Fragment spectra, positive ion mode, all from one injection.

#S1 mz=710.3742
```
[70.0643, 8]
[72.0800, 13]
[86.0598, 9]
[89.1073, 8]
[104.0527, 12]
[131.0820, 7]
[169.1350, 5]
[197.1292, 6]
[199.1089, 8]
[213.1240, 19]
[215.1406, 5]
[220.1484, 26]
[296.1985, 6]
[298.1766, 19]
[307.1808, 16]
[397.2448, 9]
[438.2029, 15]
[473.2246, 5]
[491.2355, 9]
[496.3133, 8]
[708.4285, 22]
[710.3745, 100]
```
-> Best ion formula, uncertain: C29H56N7O11S+. Observed at 264 s.
Fragment ions: 70.0643 = C4H8N+; 72.0800 = C4H10N+; 86.0598 = C4H8NO+; 89.1073 = C4H13N2+; 104.0527 = C4H10NS+; 131.0820 = C5H11N2O2+; 197.1292 = C10H17N2O2+; 199.1089 = C9H15N2O3+; 213.1240 = C10H17N2O3+; 220.1484 = C9H22N3OS+; 298.1766 = C14H24N3O4+; 438.2029 = C16H32N5O7S+; 473.2246 = C20H33N4O9+; 491.2355 = C20H35N4O10+; 710.3745 = C29H56N7O11S+ precursor

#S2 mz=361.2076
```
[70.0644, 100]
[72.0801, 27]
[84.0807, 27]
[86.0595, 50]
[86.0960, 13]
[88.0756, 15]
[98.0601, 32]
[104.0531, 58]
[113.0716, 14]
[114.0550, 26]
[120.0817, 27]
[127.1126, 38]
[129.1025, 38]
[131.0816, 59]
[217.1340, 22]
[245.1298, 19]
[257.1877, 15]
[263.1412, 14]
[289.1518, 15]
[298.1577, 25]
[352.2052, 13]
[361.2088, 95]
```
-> Fragments with one fitting formula: 131.0816 C5H11N2O2+, 129.1025 C6H13N2O+, 127.1126 C8H15O+, 114.0550 C5H8NO2+, 113.0716 C5H9N2O+, 98.0601 C5H8NO+, 88.0756 C4H10NO+, 86.0960 C5H12N+, 86.0595 C4H8NO+, 84.0807 C5H10N+. Commonly read as 84.0807 (lysine or pipecolate immonium), though other structures fit. Observed at 264 s.

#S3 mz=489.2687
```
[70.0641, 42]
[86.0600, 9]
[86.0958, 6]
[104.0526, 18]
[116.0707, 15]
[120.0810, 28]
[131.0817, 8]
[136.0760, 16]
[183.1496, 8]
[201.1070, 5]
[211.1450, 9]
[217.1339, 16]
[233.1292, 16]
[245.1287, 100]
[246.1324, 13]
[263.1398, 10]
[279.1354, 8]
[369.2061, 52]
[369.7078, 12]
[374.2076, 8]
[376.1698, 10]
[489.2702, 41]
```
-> Best ion formula, uncertain: C25H37N4O6+. This scan alone may not settle the call. Observed at 266 s.
Fragment ions: 86.0600 = C4H8NO+; 86.0958 = C5H12N+; 116.0707 = C5H10NO2+; 131.0817 = C5H11N2O2+; 136.0760 = C8H10NO+; 211.1450 = C11H19N2O2+; 217.1339 = C13H17N2O+; 233.1292 = C13H17N2O2+; 245.1287 = C14H17N2O2+; 263.1398 = C14H19N2O3+; 279.1354 = C14H19N2O4+; 369.2061 = C23H29O4+; 374.2076 = C20H28N3O4+; 489.2702 = C25H37N4O6+ precursor
Ranked candidates for C25H36N4O6 [M+H]+: CC(C)CC(N)C(=O)N1CCCC1C(=O)NC(Cc1ccc(O)cc1)C(=O)N1CCCC1C(=O)O 0.13; none of these 0.87

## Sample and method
Organism or sample type: Burkholderia
Instrument: impact
Time: 24 h
Strain: Burkholderia thailandensis E264
Extract: solid-phase extraction
Medium: LB
Dataset: Burkholderia trimethoprim LB
Tags: Burkholderia, Trimethoprim
Accession: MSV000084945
